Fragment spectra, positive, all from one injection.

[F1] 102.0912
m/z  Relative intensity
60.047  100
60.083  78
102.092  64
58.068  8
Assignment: Tentative composition C5H12NO+. Observed at 9.0 min.

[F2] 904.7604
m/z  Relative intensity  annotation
904.760  100  C55H102NO8+ precursor
860.271  47
631.493  47  C39H67O6+
605.477  30  C37H65O6+
577.520  23  C37H69O4+
293.213  9  C18H29O3+
887.731  8  C55H99O8+ loss of NH3
887.572  7
869.725  4  C55H97O7+ loss of H2O + NH3
830.696  3
88.113  3
184.073  2
860.633  2
860.708  2
846.701  2
860.606  1
587.469  1
860.529  1
Assignment: Ion formula C55H102NO8+; adduct and structure open. Likely class: Glycerolipids. Observed at 9.1 min.

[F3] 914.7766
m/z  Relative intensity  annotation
879.745  100  C57H99O6+ loss of H2O + NH3
914.777  71  C57H104NO7+ precursor
599.502  26  C39H67O4+
904.757  26
631.491  16  C39H67O6+
597.488  10  C39H65O4+
605.478  9  C37H65O6+
577.518  8  C37H69O4+
601.518  7  C39H69O4+
897.750  5  C57H101O7+ loss of NH3
861.728  4
887.575  2
887.731  2
617.511  2
293.210  2
Assignment: Tentative composition C57H104NO7+. Observed at 9.1 min.

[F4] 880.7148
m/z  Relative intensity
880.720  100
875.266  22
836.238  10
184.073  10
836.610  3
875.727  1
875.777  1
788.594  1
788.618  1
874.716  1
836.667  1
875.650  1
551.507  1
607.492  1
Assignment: Tentative composition C52H99NO7P+. Observed at 9.1 min.

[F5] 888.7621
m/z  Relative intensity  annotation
853.729  100  C55H97O6+ loss of H2O + NH3
888.766  55  C55H102NO7+ precursor
880.717  44
597.488  13
575.504  10  C37H67O4+
573.487  9  C37H65O4+
599.504  6  C39H67O4+
875.267  4
835.717  3
261.222  3
184.073  3
571.476  3
601.518  3
871.734  3
787.602  2
Assignment: Tentative composition C55H102NO7+. Observed at 9.1 min.

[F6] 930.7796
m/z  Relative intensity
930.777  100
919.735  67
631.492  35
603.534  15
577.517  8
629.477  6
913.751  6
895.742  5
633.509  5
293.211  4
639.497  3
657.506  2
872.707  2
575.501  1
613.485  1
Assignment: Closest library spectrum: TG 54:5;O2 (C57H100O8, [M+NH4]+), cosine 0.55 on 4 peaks; too weak to name it. Observed at 9.1 min.

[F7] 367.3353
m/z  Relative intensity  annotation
367.335  100  C27H43+ precursor
147.116  21  C11H15+
145.101  16  C11H13+
280.095  15
220.974  14
88.114  14
159.115  14  C12H15+
131.085  11  C10H11+
133.101  9  C10H13+
279.092  9
255.208  8
161.132  8  C12H17+
93.070  6  C7H9+
157.101  5  C12H13+
149.131  5
241.199  4
231.208  4
97.108  4
197.162  4
67.056  3
119.083  3
81.070  2  C6H9+
105.072  2
109.103  1
97.103  1  C7H13+
95.086  1  C7H11+
Assignment: Tentative composition C27H43+. Observed at 9.2 min.
Structure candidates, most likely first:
CC(C)CCCC(C)C1CCC2C3=CC=C4C=CCCC4(C)C3CCC21C as [M+H]+: 0.08
4beta-hydroxy-cholesterol (LMST01010014), CC(C)CCCC(C)C1CCC2C3CC=C4C(O)C(O)CCC4(C)C3CCC12C as [M+H-2H2O]+: 0.06
7alpha-Hydroxycholesterol, CC(C)CCCC(C)C1CCC2C3C(O)C=C4CC(O)CCC4(C)C3CCC12C as [M+H-2H2O]+: 0.05
other: 0.81

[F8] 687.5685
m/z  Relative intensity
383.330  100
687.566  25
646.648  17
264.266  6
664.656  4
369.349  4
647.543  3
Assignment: Formula candidates: C47H75O3+ (score 0.18, explains 57%). Observed at 9.2 min.

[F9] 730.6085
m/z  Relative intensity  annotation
369.351  100  C27H45+
709.552  47
730.610  28  C49H80NO3+ precursor
695.571  13  C49H75O2+ loss of H2O + NH3
367.333  10  C27H43+
709.610  7
327.230  3
429.375  3
161.132  3
135.117  3
147.116  2
243.210  2
Assignment: Probably CE 22:6;O, C49H76O3, as [M+NH4]+. Observed at 9.2 min.

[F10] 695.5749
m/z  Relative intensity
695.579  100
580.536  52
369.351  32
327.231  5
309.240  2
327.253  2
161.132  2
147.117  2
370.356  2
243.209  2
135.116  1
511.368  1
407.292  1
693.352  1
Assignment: Likely inorganic or metal-containing ion. A better scan would help confirm this. Observed at 9.2 min.

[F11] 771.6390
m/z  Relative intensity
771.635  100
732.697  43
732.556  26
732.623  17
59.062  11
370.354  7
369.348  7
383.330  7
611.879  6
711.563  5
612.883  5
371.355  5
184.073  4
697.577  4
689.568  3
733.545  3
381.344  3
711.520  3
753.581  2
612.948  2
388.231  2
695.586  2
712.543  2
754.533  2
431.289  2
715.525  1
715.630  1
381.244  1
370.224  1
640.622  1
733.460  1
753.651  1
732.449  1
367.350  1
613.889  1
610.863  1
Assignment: Tentative composition C44H88N2O6P+. A better scan would help confirm this. Observed at 9.2 min.

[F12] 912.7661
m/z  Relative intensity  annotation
912.763  100  C57H102NO7+ precursor
895.737  89  C57H99O7+ loss of NH3
615.497  47  C39H67O5+
613.481  38  C39H65O5+
601.517  34  C39H69O4+
869.720  13  C55H97O7+ loss of C2H5N
575.504  11  C37H67O4+
877.726  10  C57H97O6+ loss of H2O + NH3
599.502  10  C39H67O4+
277.215  8  C18H29O2+
886.746  7  C55H100NO7+ loss of C2H2
589.481  6  C37H65O5+
179.142  3
591.496  2
Assignment: Tentative composition C57H102NO7+. Observed at 9.2 min.

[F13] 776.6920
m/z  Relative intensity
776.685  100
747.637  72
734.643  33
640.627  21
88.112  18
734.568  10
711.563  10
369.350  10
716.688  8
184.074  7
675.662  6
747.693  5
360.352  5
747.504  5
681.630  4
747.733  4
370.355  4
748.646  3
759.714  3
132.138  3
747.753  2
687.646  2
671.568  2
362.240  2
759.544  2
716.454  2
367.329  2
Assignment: Mass differences fit C3H6 to 734.643. Fragments with one fitting formula: 88.112 C5H14N+. Observed at 9.3 min.

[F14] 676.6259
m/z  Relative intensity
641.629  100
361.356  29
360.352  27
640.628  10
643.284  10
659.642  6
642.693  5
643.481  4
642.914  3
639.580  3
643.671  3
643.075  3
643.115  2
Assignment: Likely inorganic or metal-containing ion. Observed at 9.3 min.

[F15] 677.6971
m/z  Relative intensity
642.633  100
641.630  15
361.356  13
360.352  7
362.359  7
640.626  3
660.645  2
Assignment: Likely inorganic or metal-containing ion. Observed at 9.3 min.

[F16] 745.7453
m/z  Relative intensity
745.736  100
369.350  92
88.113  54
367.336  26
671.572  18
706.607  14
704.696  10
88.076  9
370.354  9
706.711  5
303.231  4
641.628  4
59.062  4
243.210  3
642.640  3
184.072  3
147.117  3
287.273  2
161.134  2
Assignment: Fragments with one fitting formula: 88.113 C5H14N+, 88.076 C4H10NO+. Observed at 9.3 min.

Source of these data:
Run type: pooled QC
Data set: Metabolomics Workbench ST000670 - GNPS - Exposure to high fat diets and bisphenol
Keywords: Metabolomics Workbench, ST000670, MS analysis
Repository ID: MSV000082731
